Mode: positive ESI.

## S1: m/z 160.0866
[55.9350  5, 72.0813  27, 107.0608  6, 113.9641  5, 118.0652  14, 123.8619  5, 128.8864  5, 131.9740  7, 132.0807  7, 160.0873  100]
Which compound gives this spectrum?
Best ion formula, uncertain: C9H10N3+. Retention 2.9 min.

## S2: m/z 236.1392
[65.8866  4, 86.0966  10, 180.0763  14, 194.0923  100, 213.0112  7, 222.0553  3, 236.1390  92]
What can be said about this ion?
Best ion formula, uncertain: C12H18N3O2+. Estimated probability 0.59. Retention 2.9 min.
Assigned peaks: 236.1390 C12H18N3O2+ (precursor) | 194.0923 C9H12N3O2+ (C3H6 lost) | 180.0763 C8H10N3O2+ (C4H8 lost) | 86.0966 C5H12N+

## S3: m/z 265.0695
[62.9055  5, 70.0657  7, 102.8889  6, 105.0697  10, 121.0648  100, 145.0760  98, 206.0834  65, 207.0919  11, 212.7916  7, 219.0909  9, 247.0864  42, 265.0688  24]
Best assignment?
[M+Na]+ of C12H10N4O2, probably lumichrome, Cc1cc2nc3[nH]c(=O)[nH]c(=O)c3nc2cc1C. Class: Pteridines and derivatives. Another ion of the same compound would help confirm this. Estimated probability 0.88. Retention 2.9 min.
Assigned peaks: 265.0688 C12H10N4NaO2+ (precursor) | 145.0760 C9H9N2+ | 121.0648 C8H9O+ | 105.0697 C8H9+

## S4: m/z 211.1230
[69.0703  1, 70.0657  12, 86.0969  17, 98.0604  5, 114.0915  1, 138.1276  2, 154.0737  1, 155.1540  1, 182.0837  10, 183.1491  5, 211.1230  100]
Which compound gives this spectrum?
C14H15N2+; most likely C14H14N2 as [M+H]+. No structure assigned. Retention 2.9 min.

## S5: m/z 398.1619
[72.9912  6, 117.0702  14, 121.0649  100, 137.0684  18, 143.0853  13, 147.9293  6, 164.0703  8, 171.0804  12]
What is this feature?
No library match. Ranked ion formulas (unconfirmed): C19H28NO6S+ 0.24. Small ions: 143.0853 C11H11+, 121.0649 C8H9O+, 117.0702 C9H9+. Retention 3.0 min.

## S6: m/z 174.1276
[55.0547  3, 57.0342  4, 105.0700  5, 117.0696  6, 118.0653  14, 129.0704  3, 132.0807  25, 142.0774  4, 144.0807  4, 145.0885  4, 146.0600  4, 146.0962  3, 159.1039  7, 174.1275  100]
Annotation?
Likely 2,2,4-Trimethyl-1,2-dihydroquinoline, CC1=CC(C)(C)Nc2ccccc21 or a close isomer (C12H15N, [M+H]+). Estimated probability 0.72. Retention 3.0 min.
Structure candidates for C12H15N [M+H]+, most likely first: 2,2,4-Trimethyl-1,2-dihydroquinoline, CC1=CC(C)(C)Nc2ccccc21 0.37 | not listed 0.63
Assigned peaks: 174.1275 C12H16N+ (precursor) | 159.1039 C11H13N+• | 146.0962 C10H12N+ (C2H4 lost) | 145.0885 C10H11N+• | 144.0807 C10H10N+ (C2H6 lost) | 142.0774 C11H10+• | 132.0807 C9H10N+ (C3H6 lost) | 129.0704 C10H9+ (C2H7N lost) | 118.0653 C8H8N+ (C4H8 lost) | 117.0696 C9H9+ (C3H7N lost) | 105.0700 C8H9+ (C4H7N lost) | 55.0547 C4H7+

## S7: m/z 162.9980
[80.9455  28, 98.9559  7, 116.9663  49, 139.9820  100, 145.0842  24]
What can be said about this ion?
Reads as inorganic or metal-containing ion. Estimated probability 0.80. Retention 3.0 min.

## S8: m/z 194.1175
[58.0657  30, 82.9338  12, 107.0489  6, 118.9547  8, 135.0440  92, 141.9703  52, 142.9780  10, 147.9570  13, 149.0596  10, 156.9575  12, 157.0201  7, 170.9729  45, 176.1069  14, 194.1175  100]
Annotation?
The ion is C11H16NO2+. This scan alone may not settle the call. Retention 3.0 min.

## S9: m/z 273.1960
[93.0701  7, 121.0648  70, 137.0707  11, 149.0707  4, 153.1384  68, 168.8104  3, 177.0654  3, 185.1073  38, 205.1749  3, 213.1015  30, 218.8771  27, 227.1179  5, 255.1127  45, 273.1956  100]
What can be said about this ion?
Best ion formula, uncertain: C17H25N2O+. Estimated probability 0.50. Retention 3.0 min.
Assigned peaks: 273.1956 C17H25N2O+ (precursor) | 185.1073 C12H13N2+ (C5H12O lost) | 153.1384 C9H17N2+ | 149.0707 C8H9N2O+ | 137.0707 C7H9N2O+ | 121.0648 C8H9O+ | 93.0701 C7H9+

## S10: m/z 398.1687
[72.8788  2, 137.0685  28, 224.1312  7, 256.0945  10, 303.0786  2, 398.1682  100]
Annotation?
Best ion formula, uncertain: C19H25N3NaO5+. Estimated probability 0.76. Retention 3.1 min.
Assigned peaks: 398.1682 C19H25N3NaO5+ (precursor) | 256.0945 C13H15NNaO3+ | 224.1312 C15H16N2+• | 137.0685 C5H10N2NaO+

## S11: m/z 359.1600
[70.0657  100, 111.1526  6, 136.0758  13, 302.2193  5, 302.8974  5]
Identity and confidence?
Best ion formula, uncertain: C19H23N2O5+. Estimated probability 0.59. Retention 3.1 min.
Assigned peaks: 136.0758 C8H10NO+ | 70.0657 C4H8N+

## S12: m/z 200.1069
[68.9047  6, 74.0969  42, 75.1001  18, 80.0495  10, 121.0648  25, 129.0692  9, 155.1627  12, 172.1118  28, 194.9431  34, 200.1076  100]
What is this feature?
Best ion formula, uncertain: C13H14NO+. Retention 3.1 min.

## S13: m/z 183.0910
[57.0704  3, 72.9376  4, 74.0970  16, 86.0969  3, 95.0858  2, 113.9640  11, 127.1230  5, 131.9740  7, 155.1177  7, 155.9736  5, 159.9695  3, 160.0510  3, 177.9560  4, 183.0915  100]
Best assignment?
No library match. Formula: undetermined. Small ions: 86.0969 C5H12N+, 74.0970 C4H12N+, 57.0704 C4H9+. Commonly read as 86.0969 (leucine or isoleucine immonium), though other structures fit. Retention 3.2 min.

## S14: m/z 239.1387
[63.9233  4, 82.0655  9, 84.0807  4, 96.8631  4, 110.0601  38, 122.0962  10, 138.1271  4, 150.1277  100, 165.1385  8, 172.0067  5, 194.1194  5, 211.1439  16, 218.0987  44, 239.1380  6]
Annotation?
Best ion formula, uncertain: C12H19N2O3+. Estimated probability 0.80. Retention 3.2 min.
Assigned peaks: 239.1380 C12H19N2O3+ (precursor) | 211.1439 C11H19N2O2+ (CO lost) | 165.1385 C10H17N2+ (C2H2O3 lost) | 150.1277 C10H16N+ (C2H3NO3 lost) | 138.1271 C9H16N+ | 122.0962 C8H12N+ | 110.0601 C6H8NO+ | 84.0807 C5H10N+ | 82.0655 C5H8N+

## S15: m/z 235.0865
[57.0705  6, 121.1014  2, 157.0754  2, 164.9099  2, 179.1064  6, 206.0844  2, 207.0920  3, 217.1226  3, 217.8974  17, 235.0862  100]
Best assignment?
The ion is C15H11N2O+. This scan alone may not settle the call. Retention 3.2 min.

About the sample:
Sample origin: Bacillus subtilis
Acquired on: Q Exactive HF
Study design: Bacillus subtilis and Escherichia coli cultures were exposed to a pool of four xenobiotics (sulfamethoxazole, sulfadimethoxine, cyproconazole, asulam) to look for biotransformation products. Samples were taken over a time course, with a control run at each time point.
Preparation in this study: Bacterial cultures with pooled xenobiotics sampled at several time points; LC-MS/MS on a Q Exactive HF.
Method: Q Exactive HF
Time: time point 3
Title: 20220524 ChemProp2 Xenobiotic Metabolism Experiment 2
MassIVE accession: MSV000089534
